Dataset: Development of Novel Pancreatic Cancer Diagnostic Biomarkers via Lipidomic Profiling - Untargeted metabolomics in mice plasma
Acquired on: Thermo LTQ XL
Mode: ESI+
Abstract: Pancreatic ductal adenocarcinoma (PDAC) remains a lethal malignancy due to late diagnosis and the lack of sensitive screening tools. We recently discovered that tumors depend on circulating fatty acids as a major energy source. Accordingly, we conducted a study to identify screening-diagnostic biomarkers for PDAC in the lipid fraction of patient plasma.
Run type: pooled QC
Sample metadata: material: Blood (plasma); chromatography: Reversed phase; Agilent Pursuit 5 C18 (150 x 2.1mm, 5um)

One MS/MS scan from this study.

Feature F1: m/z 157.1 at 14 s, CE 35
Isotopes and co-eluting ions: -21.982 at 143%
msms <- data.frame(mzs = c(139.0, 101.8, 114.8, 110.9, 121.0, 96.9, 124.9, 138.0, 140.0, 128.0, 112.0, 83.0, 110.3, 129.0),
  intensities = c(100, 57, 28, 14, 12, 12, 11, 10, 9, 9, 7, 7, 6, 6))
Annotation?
Best ion formula, uncertain: C6H14NaO3+. The call may need more than this one scan.
